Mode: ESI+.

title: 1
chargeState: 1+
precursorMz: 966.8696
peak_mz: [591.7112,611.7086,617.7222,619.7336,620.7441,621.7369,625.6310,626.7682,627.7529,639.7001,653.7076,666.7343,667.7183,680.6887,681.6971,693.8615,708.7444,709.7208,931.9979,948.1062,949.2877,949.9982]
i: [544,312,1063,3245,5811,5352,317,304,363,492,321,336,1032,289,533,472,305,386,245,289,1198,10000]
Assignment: Tentative composition C63H114NO5+. The selected precursor is its M+2 isotope peak. RT = 72.9 min

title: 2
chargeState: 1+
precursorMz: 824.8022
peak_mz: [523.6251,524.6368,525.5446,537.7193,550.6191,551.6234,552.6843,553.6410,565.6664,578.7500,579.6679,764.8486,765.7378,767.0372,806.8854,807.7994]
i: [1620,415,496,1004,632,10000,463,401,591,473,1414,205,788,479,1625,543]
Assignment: Tentative composition C52H106NO5+. A better scan would help confirm this. RT = 72.9 min

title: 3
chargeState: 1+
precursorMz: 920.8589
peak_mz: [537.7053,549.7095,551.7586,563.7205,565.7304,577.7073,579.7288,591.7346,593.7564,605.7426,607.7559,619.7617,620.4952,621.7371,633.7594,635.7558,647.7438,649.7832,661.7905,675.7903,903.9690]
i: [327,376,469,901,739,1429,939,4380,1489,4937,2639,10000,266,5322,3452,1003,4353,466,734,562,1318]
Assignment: Tentative composition C58H114NO6+. RT = 72.9 min

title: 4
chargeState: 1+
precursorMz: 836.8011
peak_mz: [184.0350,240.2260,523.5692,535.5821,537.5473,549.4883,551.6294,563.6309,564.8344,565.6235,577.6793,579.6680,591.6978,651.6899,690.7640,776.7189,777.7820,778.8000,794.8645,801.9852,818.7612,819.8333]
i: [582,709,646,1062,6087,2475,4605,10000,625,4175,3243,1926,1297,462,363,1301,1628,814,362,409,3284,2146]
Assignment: Tentative composition C53H106NO5+. RT = 73.0 min

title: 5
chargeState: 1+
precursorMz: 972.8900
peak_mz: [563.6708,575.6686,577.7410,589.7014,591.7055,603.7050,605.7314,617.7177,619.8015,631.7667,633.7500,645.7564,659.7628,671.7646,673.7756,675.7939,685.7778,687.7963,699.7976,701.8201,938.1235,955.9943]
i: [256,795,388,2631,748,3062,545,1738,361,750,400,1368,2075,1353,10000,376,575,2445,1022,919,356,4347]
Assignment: Tentative composition C62H118NO6+. RT = 73.0 min

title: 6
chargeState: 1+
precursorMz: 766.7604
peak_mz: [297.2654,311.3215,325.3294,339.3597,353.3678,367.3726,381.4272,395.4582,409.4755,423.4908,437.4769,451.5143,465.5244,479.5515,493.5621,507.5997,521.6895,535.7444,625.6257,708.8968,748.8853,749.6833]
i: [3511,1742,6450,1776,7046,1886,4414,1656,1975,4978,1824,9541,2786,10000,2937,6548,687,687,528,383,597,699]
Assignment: Tentative composition C49H100NO4+. RT = 73.0 min

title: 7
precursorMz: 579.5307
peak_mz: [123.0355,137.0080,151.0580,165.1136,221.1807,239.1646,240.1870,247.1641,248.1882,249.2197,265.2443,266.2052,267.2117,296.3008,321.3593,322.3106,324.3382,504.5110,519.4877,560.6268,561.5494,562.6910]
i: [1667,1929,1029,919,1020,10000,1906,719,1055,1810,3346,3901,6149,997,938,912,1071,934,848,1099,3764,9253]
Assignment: The ion is C37H71O4+. A better scan would help confirm this. RT = 73.0 min

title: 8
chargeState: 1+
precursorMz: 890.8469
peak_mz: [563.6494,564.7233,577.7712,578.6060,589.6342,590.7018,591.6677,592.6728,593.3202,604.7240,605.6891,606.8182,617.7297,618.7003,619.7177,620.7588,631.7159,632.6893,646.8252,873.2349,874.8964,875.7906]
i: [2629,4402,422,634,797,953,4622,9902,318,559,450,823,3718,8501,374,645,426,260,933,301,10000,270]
ion: ["C40H83+",null,null,null,null,null,null,"C41H86N+",null,null,null,null,null,null,null,null,null,null,null,null,null,null]
Assignment: Tentative composition C57H112NO5+. RT = 73.0 min

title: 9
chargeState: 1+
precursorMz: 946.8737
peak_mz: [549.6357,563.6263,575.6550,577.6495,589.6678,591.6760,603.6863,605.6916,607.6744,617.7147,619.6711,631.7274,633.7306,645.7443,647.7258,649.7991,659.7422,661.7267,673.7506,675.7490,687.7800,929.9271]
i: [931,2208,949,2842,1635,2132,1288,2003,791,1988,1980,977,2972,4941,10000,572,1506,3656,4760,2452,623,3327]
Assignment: Tentative composition C60H116NO6+. A better scan would help confirm this. RT = 73.1 min

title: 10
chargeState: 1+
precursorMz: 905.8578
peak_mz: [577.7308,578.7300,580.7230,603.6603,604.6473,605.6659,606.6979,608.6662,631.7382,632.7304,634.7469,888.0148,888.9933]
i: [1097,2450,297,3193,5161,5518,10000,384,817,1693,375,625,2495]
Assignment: Tentative composition C57H113N2O5+. A better scan would help confirm this. RT = 73.1 min

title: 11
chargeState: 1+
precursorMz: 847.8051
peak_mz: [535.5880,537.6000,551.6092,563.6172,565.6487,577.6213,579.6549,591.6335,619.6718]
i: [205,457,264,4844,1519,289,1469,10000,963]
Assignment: Tentative composition C55H107O5+. A better scan would help confirm this. RT = 73.1 min

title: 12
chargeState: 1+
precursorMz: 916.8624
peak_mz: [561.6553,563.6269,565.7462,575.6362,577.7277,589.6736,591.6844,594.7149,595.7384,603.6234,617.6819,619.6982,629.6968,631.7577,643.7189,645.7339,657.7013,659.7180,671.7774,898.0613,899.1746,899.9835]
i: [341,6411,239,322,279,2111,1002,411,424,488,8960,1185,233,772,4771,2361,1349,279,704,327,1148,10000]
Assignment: Tentative composition C59H114NO5+. A better scan would help confirm this. RT = 73.1 min

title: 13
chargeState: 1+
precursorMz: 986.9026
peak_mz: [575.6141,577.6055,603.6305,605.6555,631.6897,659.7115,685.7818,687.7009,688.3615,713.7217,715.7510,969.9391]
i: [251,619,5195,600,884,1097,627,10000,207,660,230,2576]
ion: [null,null,null,"C42H85O+",null,null,null,"C47H91O2+",null,null,null,null]
Assignment: Tentative composition C63H120NO6+. RT = 73.2 min

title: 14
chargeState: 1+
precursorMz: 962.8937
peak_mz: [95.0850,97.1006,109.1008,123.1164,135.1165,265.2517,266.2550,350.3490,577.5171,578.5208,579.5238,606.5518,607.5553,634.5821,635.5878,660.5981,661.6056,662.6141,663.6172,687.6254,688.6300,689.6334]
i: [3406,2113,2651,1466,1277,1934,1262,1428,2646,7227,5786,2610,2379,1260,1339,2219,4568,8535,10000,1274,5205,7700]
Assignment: Tentative composition C61H118NO6+. The selected precursor is its M+2 isotope peak. RT = 73.2 min

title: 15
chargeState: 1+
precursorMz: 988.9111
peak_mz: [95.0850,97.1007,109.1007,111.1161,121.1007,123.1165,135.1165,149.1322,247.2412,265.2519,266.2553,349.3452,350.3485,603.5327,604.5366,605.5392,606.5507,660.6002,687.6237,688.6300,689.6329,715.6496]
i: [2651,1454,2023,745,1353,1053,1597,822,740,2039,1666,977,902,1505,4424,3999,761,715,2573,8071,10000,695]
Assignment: Tentative composition C63H120NO6+. The selected precursor is its M+2 isotope peak. RT = 73.2 min

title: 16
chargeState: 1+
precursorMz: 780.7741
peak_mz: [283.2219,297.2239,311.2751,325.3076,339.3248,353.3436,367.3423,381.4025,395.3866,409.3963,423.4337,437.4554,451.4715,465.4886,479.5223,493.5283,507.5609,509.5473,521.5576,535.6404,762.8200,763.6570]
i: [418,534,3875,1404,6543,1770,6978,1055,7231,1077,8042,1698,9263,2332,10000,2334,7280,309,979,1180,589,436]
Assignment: Tentative composition C50H102NO4+. A better scan would help confirm this. RT = 73.3 min

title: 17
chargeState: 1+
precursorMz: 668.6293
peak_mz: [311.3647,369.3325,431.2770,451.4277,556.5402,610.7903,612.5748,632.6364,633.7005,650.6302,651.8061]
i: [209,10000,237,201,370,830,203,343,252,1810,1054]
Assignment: Tentative composition C45H82NO2+. A better scan would help confirm this. Much of the strong signal is not assigned to this ion. RT = 73.3 min

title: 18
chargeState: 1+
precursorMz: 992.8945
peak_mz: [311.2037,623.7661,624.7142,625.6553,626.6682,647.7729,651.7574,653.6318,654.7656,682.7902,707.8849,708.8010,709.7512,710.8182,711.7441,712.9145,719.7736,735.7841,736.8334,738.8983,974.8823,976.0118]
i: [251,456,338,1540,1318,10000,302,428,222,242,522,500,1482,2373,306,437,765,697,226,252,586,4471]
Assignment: Tentative composition C65H118NO5+. A better scan would help confirm this. RT = 73.4 min

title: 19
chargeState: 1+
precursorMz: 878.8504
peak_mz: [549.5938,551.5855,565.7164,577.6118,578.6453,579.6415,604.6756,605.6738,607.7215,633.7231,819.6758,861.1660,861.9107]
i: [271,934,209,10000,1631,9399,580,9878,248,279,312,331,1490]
ion: [null,null,null,null,null,"C40H83O+","C42H86N+",null,null,null,null,null,null]
Assignment: Tentative composition C56H112NO5+. A better scan would help confirm this. RT = 73.4 min

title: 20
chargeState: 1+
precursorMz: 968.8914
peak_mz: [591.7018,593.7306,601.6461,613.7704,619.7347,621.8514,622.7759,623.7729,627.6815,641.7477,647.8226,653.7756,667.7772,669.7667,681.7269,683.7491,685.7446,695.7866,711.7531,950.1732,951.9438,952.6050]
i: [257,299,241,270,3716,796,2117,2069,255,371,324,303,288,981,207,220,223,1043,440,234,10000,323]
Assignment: Tentative composition C63H118NO5+. A better scan would help confirm this. RT = 73.4 min

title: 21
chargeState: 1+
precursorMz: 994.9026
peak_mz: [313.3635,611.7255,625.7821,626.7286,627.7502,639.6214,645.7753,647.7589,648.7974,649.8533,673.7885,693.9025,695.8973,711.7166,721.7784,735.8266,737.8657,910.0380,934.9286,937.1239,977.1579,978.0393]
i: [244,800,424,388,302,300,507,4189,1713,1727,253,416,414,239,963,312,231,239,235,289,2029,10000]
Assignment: Tentative composition C65H118NO5+. The selected precursor is its M+2 isotope peak. RT = 73.5 min

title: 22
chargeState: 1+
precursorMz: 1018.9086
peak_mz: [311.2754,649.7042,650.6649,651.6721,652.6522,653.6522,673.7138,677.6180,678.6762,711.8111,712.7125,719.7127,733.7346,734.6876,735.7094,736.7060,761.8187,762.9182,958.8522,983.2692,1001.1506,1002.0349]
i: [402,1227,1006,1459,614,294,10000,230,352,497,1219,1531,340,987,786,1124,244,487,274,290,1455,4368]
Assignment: Tentative composition C67H120NO5+. A better scan would help confirm this. RT = 73.5 min

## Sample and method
Species: Homo sapiens
MS platform: LTQ Orbitrap Velos
Preparation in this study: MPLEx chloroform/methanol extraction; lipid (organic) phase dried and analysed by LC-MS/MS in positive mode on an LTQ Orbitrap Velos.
Run details: time: 7 hours; material: Calu-3 2B4 cells; treatment: MERS-CoV delta16 mutant infection; method: lipidomics, positive mode
Title: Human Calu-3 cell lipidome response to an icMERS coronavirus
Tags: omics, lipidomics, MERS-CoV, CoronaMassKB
